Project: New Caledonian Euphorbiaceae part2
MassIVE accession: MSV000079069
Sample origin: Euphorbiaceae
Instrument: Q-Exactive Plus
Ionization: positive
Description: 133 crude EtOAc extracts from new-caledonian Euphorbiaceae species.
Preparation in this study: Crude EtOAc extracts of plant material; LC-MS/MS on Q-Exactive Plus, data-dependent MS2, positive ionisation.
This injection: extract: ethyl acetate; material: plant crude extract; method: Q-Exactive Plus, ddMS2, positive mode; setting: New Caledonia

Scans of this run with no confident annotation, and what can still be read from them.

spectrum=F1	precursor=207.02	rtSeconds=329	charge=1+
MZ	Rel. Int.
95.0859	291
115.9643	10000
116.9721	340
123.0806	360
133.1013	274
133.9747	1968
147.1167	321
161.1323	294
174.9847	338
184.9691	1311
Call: Reads as inorganic or metal-containing ion.

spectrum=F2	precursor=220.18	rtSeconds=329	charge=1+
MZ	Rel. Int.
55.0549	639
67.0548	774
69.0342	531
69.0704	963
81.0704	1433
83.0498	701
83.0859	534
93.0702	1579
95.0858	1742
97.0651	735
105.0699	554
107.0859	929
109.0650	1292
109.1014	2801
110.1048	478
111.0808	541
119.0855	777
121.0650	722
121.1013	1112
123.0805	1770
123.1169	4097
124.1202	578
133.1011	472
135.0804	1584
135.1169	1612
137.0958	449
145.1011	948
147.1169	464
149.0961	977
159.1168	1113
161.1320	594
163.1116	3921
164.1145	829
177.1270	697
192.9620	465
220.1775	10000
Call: Small ions: 159.1168 C12H15+, 147.1169 C11H15+, 145.1011 C11H13+, 135.1169 C10H15+, 133.1011 C10H13+, 123.1169 C9H15+, 121.1013 C9H13+, 119.0855 C9H11+, 109.1014 C8H13+, 107.0859 C8H11+, 105.0699 C8H9+, 95.0858 C7H11+, 93.0702 C7H9+, 83.0859 C6H11+, 81.0704 C6H9+, 69.0704 C5H9+, 67.0548 C5H7+, 55.0549 C4H7+.

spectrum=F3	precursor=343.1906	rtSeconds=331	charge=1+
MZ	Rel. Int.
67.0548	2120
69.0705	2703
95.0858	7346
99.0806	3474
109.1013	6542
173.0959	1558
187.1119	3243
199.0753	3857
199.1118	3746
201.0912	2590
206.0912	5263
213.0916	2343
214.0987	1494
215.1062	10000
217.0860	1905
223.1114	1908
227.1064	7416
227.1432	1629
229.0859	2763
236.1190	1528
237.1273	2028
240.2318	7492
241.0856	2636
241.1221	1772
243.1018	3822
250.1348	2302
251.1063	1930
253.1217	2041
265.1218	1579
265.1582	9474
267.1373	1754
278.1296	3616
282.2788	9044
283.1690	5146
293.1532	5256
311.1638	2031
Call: Small ions: 109.1013 C8H13+, 99.0806 C6H11O+, 95.0858 C7H11+, 69.0705 C5H9+, 67.0548 C5H7+.

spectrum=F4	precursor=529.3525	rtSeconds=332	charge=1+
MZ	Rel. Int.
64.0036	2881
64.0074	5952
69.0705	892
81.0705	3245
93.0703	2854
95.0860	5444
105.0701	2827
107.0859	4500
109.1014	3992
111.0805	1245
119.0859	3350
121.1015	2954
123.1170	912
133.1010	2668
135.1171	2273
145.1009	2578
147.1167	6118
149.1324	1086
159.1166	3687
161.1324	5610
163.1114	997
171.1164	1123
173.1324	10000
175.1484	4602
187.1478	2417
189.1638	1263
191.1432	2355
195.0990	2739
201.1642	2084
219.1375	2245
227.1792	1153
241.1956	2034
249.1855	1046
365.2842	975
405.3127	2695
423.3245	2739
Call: Small ions: 173.1324 C13H17+, 161.1324 C12H17+, 159.1166 C12H15+, 149.1324 C11H17+, 147.1167 C11H15+, 145.1009 C11H13+, 135.1171 C10H15+, 133.1010 C10H13+, 123.1170 C9H15+, 121.1015 C9H13+, 119.0859 C9H11+, 111.0805 C7H11O+, 109.1014 C8H13+, 107.0859 C8H11+, 105.0701 C8H9+, 95.0860 C7H11+, 93.0703 C7H9+, 81.0705 C6H9+, 69.0705 C5H9+.

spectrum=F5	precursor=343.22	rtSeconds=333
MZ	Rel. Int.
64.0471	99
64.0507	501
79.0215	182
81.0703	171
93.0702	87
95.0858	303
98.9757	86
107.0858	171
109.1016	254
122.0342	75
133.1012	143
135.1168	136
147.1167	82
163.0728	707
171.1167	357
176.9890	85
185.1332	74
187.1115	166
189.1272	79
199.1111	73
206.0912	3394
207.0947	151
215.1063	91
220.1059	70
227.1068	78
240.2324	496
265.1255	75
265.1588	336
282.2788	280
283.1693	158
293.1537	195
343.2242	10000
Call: Small ions: 171.1167 C13H15+, 109.1016 C8H13+, 107.0858 C8H11+, 95.0858 C7H11+, 81.0703 C6H9+.

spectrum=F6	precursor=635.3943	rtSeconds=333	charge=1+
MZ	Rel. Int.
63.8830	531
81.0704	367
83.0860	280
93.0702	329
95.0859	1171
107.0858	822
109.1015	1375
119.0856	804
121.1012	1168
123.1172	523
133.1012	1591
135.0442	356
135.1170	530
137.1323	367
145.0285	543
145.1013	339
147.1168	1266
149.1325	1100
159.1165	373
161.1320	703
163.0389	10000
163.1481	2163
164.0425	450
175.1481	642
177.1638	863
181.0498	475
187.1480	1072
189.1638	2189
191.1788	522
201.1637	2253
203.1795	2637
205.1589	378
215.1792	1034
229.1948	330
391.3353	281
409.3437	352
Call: Small ions: 163.1481 C12H19+, 149.1325 C11H17+, 147.1168 C11H15+, 135.1170 C10H15+, 133.1012 C10H13+, 123.1172 C9H15+, 121.1012 C9H13+, 119.0856 C9H11+, 109.1015 C8H13+, 107.0858 C8H11+, 95.0859 C7H11+.

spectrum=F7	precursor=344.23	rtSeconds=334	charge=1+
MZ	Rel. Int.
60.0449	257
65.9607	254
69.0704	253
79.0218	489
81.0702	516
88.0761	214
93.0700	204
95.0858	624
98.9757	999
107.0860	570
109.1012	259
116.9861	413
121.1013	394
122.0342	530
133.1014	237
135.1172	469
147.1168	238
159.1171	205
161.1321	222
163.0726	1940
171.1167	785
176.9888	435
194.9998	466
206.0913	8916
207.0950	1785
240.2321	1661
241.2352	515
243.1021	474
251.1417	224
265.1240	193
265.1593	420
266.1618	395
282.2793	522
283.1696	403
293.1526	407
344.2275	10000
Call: Small ions: 135.1172 C10H15+, 107.0860 C8H11+, 95.0858 C7H11+, 81.0702 C6H9+.

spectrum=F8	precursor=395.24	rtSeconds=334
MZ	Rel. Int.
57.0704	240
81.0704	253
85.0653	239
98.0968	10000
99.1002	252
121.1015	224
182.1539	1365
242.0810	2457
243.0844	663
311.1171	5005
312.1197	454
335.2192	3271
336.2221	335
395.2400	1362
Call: Small ions: 98.0968 C6H12N+.

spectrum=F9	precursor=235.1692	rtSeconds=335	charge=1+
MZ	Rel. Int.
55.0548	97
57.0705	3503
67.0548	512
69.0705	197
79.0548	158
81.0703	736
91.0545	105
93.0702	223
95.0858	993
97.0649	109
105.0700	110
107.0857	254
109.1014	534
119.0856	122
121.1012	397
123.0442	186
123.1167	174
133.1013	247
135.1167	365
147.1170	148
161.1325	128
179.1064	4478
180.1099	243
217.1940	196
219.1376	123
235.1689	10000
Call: Small ions: 135.1167 C10H15+, 133.1013 C10H13+, 121.1012 C9H13+, 109.1014 C8H13+, 107.0857 C8H11+, 95.0858 C7H11+, 81.0703 C6H9+, 67.0548 C5H7+, 57.0705 C4H9+. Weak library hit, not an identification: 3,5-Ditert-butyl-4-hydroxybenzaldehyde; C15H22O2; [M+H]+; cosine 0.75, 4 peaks.

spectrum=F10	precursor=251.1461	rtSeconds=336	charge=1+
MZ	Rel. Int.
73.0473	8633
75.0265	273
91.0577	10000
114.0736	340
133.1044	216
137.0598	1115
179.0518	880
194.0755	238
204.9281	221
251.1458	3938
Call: Reads as metal adduct ion.

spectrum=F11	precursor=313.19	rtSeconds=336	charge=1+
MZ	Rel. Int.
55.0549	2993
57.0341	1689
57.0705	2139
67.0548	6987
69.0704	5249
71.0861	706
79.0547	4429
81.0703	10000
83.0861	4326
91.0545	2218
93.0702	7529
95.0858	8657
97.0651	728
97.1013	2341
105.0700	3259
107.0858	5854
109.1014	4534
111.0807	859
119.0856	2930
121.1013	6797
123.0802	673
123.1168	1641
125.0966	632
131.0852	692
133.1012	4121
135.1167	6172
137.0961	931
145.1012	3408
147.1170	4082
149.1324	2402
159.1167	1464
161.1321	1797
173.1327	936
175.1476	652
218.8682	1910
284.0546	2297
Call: Small ions: 173.1327 C13H17+, 159.1167 C12H15+, 149.1324 C11H17+, 147.1170 C11H15+, 145.1012 C11H13+, 137.0961 C9H13O+, 135.1167 C10H15+, 133.1012 C10H13+, 131.0852 C10H11+, 125.0966 C8H13O+, 123.1168 C9H15+, 121.1013 C9H13+, 119.0856 C9H11+, 111.0807 C7H11O+, 109.1014 C8H13+, 107.0858 C8H11+, 105.0700 C8H9+, 97.1013 C7H13+, 97.0651 C6H9O+, 95.0858 C7H11+, 93.0702 C7H9+, 91.0545 C7H7+, 83.0861 C6H11+, 81.0703 C6H9+, 79.0547 C6H7+, 71.0861 C5H11+, 69.0704 C5H9+, 67.0548 C5H7+, 57.0705 C4H9+, 57.0341 C3H5O+, 55.0549 C4H7+. Possible markers: 91.0545 (benzyl or tropylium).

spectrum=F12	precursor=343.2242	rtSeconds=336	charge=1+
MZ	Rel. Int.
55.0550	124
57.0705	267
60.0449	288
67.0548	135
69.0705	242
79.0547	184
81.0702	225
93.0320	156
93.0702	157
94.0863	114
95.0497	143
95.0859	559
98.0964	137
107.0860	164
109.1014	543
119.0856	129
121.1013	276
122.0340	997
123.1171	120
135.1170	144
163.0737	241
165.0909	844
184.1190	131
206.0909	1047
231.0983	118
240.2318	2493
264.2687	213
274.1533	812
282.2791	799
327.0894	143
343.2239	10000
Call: Small ions: 135.1170 C10H15+, 121.1013 C9H13+, 119.0856 C9H11+, 109.1014 C8H13+, 107.0860 C8H11+, 98.0964 C6H12N+, 95.0859 C7H11+, 95.0497 C6H7O+, 93.0702 C7H9+, 81.0702 C6H9+, 79.0547 C6H7+, 69.0705 C5H9+, 67.0548 C5H7+, 60.0449 C2H6NO+, 57.0705 C4H9+.

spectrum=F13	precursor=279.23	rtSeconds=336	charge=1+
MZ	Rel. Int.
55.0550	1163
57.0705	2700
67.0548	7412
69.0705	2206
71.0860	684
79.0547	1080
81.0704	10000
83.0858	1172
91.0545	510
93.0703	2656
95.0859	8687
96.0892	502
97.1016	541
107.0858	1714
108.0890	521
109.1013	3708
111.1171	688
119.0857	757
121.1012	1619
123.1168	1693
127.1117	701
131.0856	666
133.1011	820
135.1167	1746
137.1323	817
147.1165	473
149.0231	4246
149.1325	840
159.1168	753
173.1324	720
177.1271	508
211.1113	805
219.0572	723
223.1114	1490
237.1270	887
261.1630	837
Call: Small ions: 149.1325 C11H17+, 137.1323 C10H17+, 135.1167 C10H15+, 133.1011 C10H13+, 127.1117 C8H15O+, 123.1168 C9H15+, 121.1012 C9H13+, 111.1171 C8H15+, 97.1016 C7H13+, 83.0858 C6H11+, 79.0547 C6H7+, 71.0860 C5H11+, 69.0705 C5H9+, 67.0548 C5H7+, 57.0705 C4H9+, 55.0550 C4H7+.

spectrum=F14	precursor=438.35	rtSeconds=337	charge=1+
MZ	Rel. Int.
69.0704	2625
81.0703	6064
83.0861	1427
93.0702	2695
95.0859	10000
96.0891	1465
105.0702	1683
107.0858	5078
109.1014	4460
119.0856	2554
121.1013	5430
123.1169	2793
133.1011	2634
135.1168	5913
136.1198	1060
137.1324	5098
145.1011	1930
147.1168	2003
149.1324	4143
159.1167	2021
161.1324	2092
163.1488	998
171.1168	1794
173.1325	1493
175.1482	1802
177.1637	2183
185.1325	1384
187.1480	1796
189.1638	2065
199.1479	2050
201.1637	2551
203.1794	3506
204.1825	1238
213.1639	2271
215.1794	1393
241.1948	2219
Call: Small ions: 173.1325 C13H17+, 171.1168 C13H15+, 163.1488 C12H19+, 161.1324 C12H17+, 159.1167 C12H15+, 149.1324 C11H17+, 147.1168 C11H15+, 145.1011 C11H13+, 137.1324 C10H17+, 135.1168 C10H15+, 133.1011 C10H13+, 123.1169 C9H15+, 121.1013 C9H13+, 119.0856 C9H11+, 109.1014 C8H13+, 107.0858 C8H11+, 105.0702 C8H9+, 95.0859 C7H11+, 93.0702 C7H9+, 83.0861 C6H11+, 81.0703 C6H9+, 69.0704 C5H9+.

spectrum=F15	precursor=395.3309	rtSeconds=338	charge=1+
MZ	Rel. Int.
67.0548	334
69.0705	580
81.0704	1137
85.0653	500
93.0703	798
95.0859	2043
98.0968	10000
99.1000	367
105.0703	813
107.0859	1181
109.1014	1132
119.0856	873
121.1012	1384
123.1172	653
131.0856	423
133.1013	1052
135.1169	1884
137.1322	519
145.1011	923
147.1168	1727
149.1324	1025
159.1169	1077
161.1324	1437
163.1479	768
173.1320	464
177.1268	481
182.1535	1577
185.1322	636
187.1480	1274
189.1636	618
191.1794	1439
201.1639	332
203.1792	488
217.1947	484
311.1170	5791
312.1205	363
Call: Small ions: 163.1479 C12H19+, 161.1324 C12H17+, 159.1169 C12H15+, 149.1324 C11H17+, 147.1168 C11H15+, 145.1011 C11H13+, 137.1322 C10H17+, 135.1169 C10H15+, 133.1013 C10H13+, 123.1172 C9H15+, 121.1012 C9H13+, 119.0856 C9H11+, 109.1014 C8H13+, 107.0859 C8H11+, 105.0703 C8H9+, 98.0968 C6H12N+, 95.0859 C7H11+, 93.0703 C7H9+, 85.0653 C5H9O+, 81.0704 C6H9+, 69.0705 C5H9+.

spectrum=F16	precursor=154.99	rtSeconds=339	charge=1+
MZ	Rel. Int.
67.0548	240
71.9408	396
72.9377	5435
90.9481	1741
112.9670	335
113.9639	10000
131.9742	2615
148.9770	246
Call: Reads as inorganic or metal-containing ion.
